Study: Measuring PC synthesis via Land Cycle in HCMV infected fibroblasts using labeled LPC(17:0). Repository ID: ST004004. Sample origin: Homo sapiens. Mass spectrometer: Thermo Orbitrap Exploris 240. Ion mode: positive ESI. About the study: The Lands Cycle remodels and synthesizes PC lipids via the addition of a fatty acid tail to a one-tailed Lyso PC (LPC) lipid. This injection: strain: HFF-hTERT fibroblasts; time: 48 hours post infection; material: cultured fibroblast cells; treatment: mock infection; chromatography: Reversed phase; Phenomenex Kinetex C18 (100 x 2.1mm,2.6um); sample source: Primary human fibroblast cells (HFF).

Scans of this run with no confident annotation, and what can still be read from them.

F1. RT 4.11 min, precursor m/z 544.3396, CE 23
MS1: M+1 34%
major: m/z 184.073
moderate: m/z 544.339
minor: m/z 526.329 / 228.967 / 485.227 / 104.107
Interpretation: Tentatively the lipid LPC 20:4 (C28H50NO7P, [M+H]+).

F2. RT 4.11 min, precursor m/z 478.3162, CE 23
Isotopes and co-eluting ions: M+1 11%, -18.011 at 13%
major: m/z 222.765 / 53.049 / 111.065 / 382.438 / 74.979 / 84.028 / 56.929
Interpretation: Best ion formula, uncertain: C27H44NO6+. A better scan would help confirm this. Some main peaks are unassigned, so the spectrum may be mixed.

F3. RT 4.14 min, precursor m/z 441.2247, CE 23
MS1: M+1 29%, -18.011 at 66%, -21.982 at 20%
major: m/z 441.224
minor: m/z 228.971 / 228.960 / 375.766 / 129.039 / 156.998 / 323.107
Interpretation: Best ion formula, uncertain: C24H34NaO6+. Another ion of the same compound would help confirm this.

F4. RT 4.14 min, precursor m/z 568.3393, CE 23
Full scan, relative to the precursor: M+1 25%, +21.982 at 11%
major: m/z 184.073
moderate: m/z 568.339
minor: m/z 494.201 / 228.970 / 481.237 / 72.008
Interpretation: Tentatively the lipid LPC 22:6 (C30H50NO7P, [M+H]+).

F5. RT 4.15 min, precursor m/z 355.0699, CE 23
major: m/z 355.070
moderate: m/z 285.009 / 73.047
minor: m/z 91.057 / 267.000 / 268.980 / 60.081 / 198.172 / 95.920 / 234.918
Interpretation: Reads as siloxane background ion.

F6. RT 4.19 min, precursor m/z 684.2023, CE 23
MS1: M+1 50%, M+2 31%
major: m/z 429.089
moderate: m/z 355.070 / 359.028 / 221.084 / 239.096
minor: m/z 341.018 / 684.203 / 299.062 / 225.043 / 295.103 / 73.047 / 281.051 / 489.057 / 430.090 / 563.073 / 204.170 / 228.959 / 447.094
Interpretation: Reads as siloxane background ion.

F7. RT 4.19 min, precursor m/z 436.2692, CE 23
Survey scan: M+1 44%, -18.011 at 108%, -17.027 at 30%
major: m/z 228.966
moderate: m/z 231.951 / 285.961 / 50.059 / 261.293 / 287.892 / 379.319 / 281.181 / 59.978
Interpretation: Best ion formula, uncertain: C24H38NO6+. A better scan would help confirm this. Some main peaks are unassigned, so the spectrum may be mixed.

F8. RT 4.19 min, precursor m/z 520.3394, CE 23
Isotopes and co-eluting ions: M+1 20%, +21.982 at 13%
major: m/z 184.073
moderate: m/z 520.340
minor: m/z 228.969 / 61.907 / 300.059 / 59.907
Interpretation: Likely the lipid LPC 18:2 (C26H50NO7P, [M+H]+).

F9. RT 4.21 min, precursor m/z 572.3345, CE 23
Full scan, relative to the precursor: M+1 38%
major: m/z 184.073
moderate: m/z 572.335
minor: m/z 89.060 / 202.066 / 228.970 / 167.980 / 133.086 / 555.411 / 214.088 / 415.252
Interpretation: Best ion formula, uncertain: C29H51NO8P+. A better scan would help confirm this.

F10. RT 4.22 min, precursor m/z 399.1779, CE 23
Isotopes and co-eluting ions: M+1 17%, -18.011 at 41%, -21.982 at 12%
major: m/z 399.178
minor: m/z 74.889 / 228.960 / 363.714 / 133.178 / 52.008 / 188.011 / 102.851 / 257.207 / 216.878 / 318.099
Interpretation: Best ion formula, uncertain: C21H28NaO6+. A better scan would help confirm this.

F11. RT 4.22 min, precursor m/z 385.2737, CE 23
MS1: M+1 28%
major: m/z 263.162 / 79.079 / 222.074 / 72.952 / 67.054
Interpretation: The ion is C25H37O3+. A better scan would help confirm this. Some main peaks are unassigned, so the spectrum may be mixed.

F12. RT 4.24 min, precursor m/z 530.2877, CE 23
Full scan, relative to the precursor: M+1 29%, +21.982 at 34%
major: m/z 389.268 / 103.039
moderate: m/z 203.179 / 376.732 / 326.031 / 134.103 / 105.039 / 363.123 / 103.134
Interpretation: Best ion formula, uncertain: C26H45NO8P+. A better scan would help confirm this.

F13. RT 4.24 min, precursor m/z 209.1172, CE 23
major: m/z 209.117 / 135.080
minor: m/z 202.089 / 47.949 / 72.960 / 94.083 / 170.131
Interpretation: Best ion formula, uncertain: C12H17O3+.

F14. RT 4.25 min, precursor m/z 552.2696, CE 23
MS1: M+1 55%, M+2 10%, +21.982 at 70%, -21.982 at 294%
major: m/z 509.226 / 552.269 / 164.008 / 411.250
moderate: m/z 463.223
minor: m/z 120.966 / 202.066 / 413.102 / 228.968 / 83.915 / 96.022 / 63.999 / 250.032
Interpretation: Best ion formula, uncertain: C26H44NNaO8P+.

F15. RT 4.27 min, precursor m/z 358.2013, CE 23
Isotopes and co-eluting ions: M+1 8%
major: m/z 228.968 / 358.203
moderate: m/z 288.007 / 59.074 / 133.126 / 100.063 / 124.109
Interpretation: Best ion formula, uncertain: C21H28NO4+. A better scan would help confirm this.
